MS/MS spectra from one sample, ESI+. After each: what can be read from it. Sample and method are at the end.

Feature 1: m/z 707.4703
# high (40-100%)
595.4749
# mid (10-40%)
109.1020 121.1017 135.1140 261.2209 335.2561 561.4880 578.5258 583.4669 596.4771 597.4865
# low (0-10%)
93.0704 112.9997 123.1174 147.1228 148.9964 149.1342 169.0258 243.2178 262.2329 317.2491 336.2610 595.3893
Fragments with one fitting formula: 147.1228 C5H15N4O+, 123.1174 C9H15+, 121.1017 C9H13+, 109.1020 C8H13+, 93.0704 C7H9+. Formula: undetermined. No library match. Retention time: 9.5 min.

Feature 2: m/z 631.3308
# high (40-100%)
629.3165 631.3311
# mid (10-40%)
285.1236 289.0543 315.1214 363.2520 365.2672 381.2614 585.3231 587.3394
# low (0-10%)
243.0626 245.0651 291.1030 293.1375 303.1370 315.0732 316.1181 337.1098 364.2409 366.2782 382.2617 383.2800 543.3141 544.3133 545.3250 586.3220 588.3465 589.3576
Ion C29H52NaO13+, likely [M+Na]+ of C29H52O13; structure open. (p = 0.74). Retention time: 4.6 min.
Peak assignments: 245.0651: C10H13O7+ | 383.2800: C22H39O5+ | 545.3250: C26H50NaO10+ | 585.3231: C28H50NaO11+ | 587.3394: C28H52NaO11+ | 631.3311: C29H52NaO13+ precursor

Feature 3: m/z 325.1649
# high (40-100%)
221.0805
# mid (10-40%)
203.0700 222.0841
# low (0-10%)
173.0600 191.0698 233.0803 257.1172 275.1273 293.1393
Best ion formula, uncertain: C17H25O6+. Another ion of the same compound would help confirm this. (p = 0.79). Retention time: 5.6 min.
Peak assignments: 173.0600: C11H9O2+ | 191.0698: C11H11O3+ | 221.0805: C12H13O4+ | 257.1172: C16H17O3+ | 275.1273: C16H19O4+

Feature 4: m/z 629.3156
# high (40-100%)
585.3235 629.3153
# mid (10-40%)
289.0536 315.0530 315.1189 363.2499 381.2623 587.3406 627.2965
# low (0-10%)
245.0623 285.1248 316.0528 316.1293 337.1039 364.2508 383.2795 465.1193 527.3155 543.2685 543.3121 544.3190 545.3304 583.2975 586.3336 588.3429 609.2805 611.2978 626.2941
Precursor loses CO2 to 585.3235, C3H2O3 to 543.3121. Formula: undetermined. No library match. Retention time: 4.7 min.

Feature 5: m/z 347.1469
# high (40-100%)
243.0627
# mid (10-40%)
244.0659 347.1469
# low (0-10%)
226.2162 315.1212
Best ion formula, uncertain: C17H24NaO6+. (p = 0.81). Retention time: 5.6 min.
Peak assignments: 315.1212: C16H20NaO5+ | 347.1469: C17H24NaO6+ precursor

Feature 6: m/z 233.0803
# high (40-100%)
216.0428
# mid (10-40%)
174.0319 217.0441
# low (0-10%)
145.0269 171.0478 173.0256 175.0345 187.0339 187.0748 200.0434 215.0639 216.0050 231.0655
Formula candidates: C13H13O4+, score 0.92. If right, neutral C13H12O4, [M+H]+. If C13H13O4+: fragments: 187.0748 C12H11O2+, 145.0269 C9H5O2+. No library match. Retention time: 5.7 min.

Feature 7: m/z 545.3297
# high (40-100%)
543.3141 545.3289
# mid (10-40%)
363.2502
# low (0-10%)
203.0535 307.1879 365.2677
Formula candidates: C32H49O5S+, score 0.14; C26H50NaO10+, score 0.10. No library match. Retention time: 4.5 min.

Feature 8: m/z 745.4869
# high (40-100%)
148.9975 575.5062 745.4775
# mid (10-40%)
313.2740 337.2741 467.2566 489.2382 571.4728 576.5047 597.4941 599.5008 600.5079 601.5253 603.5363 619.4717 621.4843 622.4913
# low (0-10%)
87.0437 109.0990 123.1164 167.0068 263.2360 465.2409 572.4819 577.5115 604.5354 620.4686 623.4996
Fragments with one fitting formula: 123.1164 C9H15+, 87.0437 C4H7O2+. Formula: undetermined. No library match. Retention time: 10.3 min.

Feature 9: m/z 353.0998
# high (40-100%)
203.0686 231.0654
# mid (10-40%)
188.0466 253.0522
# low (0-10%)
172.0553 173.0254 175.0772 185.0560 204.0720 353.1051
Ion C18H18NaO6+, likely [M+Na]+ of C18H18O6; structure open. Another ion of the same compound would help confirm this. (p = 0.88). Retention time: 6.1 min.
Peak assignments: 185.0560: C10H10NaO2+ | 231.0654: C13H11O4+

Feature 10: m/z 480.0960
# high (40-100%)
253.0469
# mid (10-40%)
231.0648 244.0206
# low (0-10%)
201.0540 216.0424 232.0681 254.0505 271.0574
Formula candidates: C21H22NO10S+, score 0.28. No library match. Retention time: 5.2 min.

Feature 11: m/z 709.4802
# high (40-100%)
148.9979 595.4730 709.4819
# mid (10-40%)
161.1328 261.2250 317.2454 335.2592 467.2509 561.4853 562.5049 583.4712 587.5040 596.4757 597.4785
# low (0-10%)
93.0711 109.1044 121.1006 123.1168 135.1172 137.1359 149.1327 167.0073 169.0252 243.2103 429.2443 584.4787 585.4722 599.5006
Ion C38H71NaO8P+, likely [M+Na]+ of C38H71O8P; structure open. Class: Glycerophospholipids. (p = 0.75). Retention time: 9.9 min.
Peak assignments: 93.0711: C7H9+ | 121.1006: C9H13+ | 123.1168: C9H15+ | 135.1172: C10H15+ | 148.9979: C2H7NaO4P+ | 149.1327: C11H17+ | 161.1328: C12H17+ | 167.0073: C2H9NaO5P+ | 243.2103: C18H27+ | 335.2592: C21H35O3+ | 467.2509: C23H41NaO6P+ | 587.5040: C36H68NaO4+ | 599.5006: C37H68NaO4+ | 709.4819: C38H71NaO8P+ precursor
Structure candidates for C38H71O8P [M+Na]+, most likely first: CCCCCC=CCC=CCCCCCCCC(=O)OC(COC(=O)CCCCCCCCCCCCCC)COP(=O)(O)OCC: 0.26 | CCCC=CCCCCCCCC(=O)OCC(COP(=O)(O)OCC)OC(=O)CCCCCCCCCC=CCCCCCCCC: 0.07 | CCCCCCC=CCC=CCCCCCCCCCC(=O)OC(COC(=O)CCCCCCCCCCC)COP(=O)(O)OCC: 0.07 | CCCC=CCC=CCCCCCCCC(=O)OC(COC(=O)CCCCCCCCCCCCCCCC)COP(=O)(O)OCC: 0.05 | something else: 0.55

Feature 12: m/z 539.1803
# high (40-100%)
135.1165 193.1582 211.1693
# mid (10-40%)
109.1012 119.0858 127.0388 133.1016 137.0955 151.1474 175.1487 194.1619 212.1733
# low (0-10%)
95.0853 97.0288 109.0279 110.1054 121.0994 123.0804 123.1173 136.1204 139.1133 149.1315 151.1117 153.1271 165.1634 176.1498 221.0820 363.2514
Ion C22H35O13S+, likely [M+H]+ of C22H34O13S; structure open. (p = 0.78). Retention time: 4.5 min.
Peak assignments: 95.0853: C7H11+ | 97.0288: C5H5O2+ | 109.0279: C6H5O2+ | 109.1012: C8H13+ | 119.0858: C9H11+ | 123.0804: C8H11O+ | 123.1173: C9H15+ | 127.0388: C6H7O3+ | 133.1016: C10H13+ | 135.1165: C10H15+ | 137.0955: C9H13O+ | 149.1315: C11H17+ | 151.1117: C10H15O+ | 151.1474: C11H19+ | 153.1271: C10H17O+ | 165.1634: C12H21+ | 175.1487: C13H19+ | 193.1582: C13H21O+ | 211.1693: C13H23O2+

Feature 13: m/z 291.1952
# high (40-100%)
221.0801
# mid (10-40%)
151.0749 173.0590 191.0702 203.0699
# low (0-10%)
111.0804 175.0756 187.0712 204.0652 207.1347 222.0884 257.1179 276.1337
The ion is C18H27O3+. This scan alone may not settle the call. Much of the strong signal is not assigned to this ion. Retention time: 5.6 min.

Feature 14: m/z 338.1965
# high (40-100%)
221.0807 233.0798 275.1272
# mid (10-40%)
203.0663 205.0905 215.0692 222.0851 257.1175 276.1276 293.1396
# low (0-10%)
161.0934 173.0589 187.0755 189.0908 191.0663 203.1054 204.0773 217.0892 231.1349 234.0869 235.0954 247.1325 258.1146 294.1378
Ion C18H28NO5+, likely [M+NH4]+ of C18H24O5; structure open. (p = 0.85). Retention time: 4.8 min.
Peak assignments: 173.0589: C11H9O2+ | 189.0908: C12H13O2+ | 203.1054: C13H15O2+ | 221.0807: C12H13O4+ | 235.0954: C13H15O4+ | 247.1325: C15H19O3+ | 257.1175: C16H17O3+ | 275.1272: C16H19O4+ | 293.1396: C16H21O5+

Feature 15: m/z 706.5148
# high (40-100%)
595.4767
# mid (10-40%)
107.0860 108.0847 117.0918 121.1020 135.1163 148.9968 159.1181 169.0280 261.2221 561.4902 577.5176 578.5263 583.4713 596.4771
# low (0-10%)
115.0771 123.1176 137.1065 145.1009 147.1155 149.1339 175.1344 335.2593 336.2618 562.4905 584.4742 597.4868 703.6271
Fragments with one fitting formula: 121.1020 C9H13+, 117.0918 C6H13O2+, 107.0860 C8H11+. Formula: undetermined. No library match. Retention time: 9.8 min.

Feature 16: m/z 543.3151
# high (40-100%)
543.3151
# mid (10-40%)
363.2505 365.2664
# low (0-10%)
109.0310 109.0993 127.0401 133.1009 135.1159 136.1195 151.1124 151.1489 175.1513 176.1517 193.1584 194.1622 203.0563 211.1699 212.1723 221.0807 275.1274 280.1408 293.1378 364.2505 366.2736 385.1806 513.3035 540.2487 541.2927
Precursor loses CH2O to 513.3035, C6H12O6 to 363.2505. Fragments with one fitting formula: 151.1489 C11H19+, 151.1124 C10H15O+, 133.1009 C10H13+. Formula: undetermined. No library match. Retention time: 4.5 min.

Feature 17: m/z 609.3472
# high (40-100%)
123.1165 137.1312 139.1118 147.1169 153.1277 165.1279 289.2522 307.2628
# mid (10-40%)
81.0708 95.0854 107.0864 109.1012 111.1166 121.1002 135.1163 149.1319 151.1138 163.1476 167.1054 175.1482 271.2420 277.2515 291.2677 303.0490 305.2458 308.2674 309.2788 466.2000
Ion C29H53O13+, likely [M+H]+ of C29H52O13; structure open. Another ion of the same compound would help confirm this. (p = 0.73). Retention time: 4.5 min.
Peak assignments: 81.0708: C6H9+ | 95.0854: C7H11+ | 107.0864: C8H11+ | 109.1012: C8H13+ | 111.1166: C8H15+ | 121.1002: C9H13+ | 123.1165: C9H15+ | 135.1163: C10H15+ | 137.1312: C10H17+ | 139.1118: C9H15O+ | 147.1169: C11H15+ | 149.1319: C11H17+ | 153.1277: C10H17O+ | 163.1476: C12H19+ | 165.1279: C11H17O+ | 167.1054: C10H15O2+ | 175.1482: C13H19+ | 271.2420: C20H31+ | 277.2515: C19H33O+ | 289.2522: C20H33O+ | 291.2677: C20H35O+ | 303.0490: C15H11O7+ | 305.2458: C20H33O2+ | 307.2628: C20H35O2+ | 309.2788: C20H37O2+

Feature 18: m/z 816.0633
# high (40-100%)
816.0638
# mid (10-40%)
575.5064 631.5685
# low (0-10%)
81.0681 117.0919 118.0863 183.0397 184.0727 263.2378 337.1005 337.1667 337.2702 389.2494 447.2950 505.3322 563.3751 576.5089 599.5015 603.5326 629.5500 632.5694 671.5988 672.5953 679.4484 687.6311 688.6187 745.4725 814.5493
Fragments with one fitting formula: 118.0863 C5H12NO2+, 117.0919 C6H13O2+. Formula: undetermined. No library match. Retention time: 10.4 min.

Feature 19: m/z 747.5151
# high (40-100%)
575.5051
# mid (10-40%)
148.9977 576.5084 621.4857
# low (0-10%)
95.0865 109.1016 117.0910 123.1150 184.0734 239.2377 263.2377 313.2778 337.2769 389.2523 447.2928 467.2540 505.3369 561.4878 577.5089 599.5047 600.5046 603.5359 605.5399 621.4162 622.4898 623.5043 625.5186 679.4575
Ion C40H76O10P+, likely [M+H]+ of C40H75O10P; structure open. Class: Glycerophospholipids. This scan alone may not settle the call. (p = 0.89). Retention time: 10.0 min.
Peak assignments: 95.0865: C7H11+ | 239.2377: C16H31O+ | 263.2377: C18H31O+ | 389.2523: C20H37O7+ | 561.4878: C36H65O4+ | 575.5051: C37H67O4+ | 599.5047: C39H67O4+ | 603.5359: C39H71O4+ | 621.4162: C32H62O9P+ | 621.4857: C34H70O7P+ | 679.4575: C35H68O10P+

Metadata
Source given for the study: food metagenome
Mass spectrometer: maXis
Sample metadata: method: C18 reverse phase UHPLC, ESI positive, Bruker maXis impact HD; material: Cilantro_raw; food category: food_source_plant; extract: ethanol-water (19:1); setting: solid material, frozen
Project: GFOP - Food - Beverage - Data set 1
Keywords: GFOP, Food, Beverage, FoodOmics, untargeted metabolomics
Repository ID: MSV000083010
